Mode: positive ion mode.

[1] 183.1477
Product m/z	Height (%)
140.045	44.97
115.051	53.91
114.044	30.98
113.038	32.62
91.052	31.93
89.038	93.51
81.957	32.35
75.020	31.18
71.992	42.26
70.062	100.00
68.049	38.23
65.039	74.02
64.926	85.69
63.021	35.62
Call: Best ion formula, uncertain: C10H19N2O+. A better scan would help confirm this. Much of the strong signal is not assigned to this ion. RT 1.2 min.

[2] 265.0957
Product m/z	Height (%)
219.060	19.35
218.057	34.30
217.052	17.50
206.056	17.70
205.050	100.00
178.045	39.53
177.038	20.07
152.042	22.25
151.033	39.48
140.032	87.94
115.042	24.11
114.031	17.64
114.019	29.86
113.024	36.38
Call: Composition C16H13N2O2+; not identified further. A better scan would help confirm this. Much of the strong signal is not assigned to this ion. RT 1.3 min.

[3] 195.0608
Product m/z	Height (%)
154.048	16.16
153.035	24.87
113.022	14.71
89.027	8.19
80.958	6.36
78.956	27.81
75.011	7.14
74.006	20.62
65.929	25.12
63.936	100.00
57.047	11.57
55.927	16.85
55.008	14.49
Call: Best ion formula, uncertain: C8H12NaO4+. Another ion of the same compound would help confirm this. Much of the strong signal is not assigned to this ion. RT 1.3 min.

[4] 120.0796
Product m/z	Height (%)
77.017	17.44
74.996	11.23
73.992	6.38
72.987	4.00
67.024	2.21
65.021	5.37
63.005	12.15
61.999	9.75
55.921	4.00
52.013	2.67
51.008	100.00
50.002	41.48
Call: Composition C8H10N+; not identified further. A better scan would help confirm this. Much of the strong signal is not assigned to this ion. RT 1.3 min.

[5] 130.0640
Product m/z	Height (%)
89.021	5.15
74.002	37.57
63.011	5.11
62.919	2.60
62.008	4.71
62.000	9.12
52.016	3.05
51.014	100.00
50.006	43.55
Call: Neutral losses: C4H8 to 74.002. Best ion formula, uncertain: C9H8N+. Much of the strong signal is not assigned to this ion. RT 1.4 min.

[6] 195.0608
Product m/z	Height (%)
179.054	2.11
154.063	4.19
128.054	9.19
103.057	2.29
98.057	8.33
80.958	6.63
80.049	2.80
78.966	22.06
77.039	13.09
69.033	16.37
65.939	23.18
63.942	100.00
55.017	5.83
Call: Best ion formula, uncertain: C8H12NaO4+. Another ion of the same compound would help confirm this. Much of the strong signal is not assigned to this ion. RT 1.3 min.

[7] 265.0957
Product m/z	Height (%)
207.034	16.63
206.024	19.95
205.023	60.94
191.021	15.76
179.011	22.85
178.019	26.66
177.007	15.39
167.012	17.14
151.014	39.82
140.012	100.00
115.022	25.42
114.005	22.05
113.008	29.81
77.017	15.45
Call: Best ion formula, uncertain: C16H13N2O2+. A better scan would help confirm this. Much of the strong signal is not assigned to this ion. RT 1.3 min.

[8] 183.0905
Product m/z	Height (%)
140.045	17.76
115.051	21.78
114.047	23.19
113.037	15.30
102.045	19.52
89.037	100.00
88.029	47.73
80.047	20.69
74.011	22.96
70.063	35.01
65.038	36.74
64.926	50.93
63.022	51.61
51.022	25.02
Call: Tentatively Harman, Cc1nccc2c1[nH]c1ccccc12 (C12H10N2, [M+H]+). Estimated probability 0.51. RT 1.2 min.
Ranked candidates for C12H10N2 [M+H]+: Harman, Cc1nccc2c1[nH]c1ccccc12 (51%); Marinoquinoline A, Cc1nc2ccccc2c2cc[nH]c12 (3%); none of these (46%)

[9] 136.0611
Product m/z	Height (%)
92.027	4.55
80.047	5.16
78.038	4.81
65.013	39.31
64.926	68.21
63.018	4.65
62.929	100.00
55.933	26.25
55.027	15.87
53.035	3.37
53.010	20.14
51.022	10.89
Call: Composition C5H6N5+; not identified further. A better scan would help confirm this. Much of the strong signal is not assigned to this ion. RT 1.2 min.

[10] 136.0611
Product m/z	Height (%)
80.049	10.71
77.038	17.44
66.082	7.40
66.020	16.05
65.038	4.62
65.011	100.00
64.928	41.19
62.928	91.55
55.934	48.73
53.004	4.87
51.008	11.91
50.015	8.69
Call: Composition C5H6N5+; not identified further. A better scan would help confirm this. Much of the strong signal is not assigned to this ion. RT 1.2 min.

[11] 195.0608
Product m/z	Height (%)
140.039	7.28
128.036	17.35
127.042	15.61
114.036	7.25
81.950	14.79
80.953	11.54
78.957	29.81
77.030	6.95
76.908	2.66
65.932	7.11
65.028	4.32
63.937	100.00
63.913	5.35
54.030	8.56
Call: Best ion formula, uncertain: C8H12NaO4+. Another ion of the same compound would help confirm this. Much of the strong signal is not assigned to this ion. RT 1.3 min.

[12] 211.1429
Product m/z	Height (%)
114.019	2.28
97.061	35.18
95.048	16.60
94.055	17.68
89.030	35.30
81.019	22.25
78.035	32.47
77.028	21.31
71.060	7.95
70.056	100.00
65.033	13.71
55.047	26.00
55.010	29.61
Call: Best ion formula, uncertain: C11H19N2O2+. Much of the strong signal is not assigned to this ion. RT 1.3 min.

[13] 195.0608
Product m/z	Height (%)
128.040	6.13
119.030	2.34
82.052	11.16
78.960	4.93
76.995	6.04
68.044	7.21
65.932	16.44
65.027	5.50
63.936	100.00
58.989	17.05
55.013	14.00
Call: Best ion formula, uncertain: C8H12NaO4+. Another ion of the same compound would help confirm this. Much of the strong signal is not assigned to this ion. RT 1.3 min.

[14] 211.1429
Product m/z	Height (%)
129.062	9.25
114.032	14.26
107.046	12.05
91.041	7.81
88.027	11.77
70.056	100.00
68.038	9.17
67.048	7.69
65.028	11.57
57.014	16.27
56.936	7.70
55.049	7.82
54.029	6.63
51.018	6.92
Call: Best ion formula, uncertain: C11H19N2O2+. A better scan would help confirm this. Much of the strong signal is not assigned to this ion. RT 1.3 min.

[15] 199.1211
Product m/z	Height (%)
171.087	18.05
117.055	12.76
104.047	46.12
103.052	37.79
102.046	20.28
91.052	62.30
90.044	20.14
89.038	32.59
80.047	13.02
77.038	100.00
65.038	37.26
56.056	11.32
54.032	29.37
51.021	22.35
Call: Likely formula C13H14N2 ([M+H]+, ion C13H15N2+). Estimated probability 0.81. RT 1.2 min.

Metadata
Source: Antarctic bacteria
Instrument: Agilent QTOF
Study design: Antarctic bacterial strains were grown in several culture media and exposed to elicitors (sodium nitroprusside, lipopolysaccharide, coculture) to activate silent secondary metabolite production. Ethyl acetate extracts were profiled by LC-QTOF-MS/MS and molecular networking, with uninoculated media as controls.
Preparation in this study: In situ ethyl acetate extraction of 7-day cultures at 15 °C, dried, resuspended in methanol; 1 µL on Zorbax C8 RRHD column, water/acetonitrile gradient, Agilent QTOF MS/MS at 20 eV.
Medium: YES
Title: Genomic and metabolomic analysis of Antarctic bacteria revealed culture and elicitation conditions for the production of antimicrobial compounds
Keywords: Metabolome, Antarctic, Bacteria
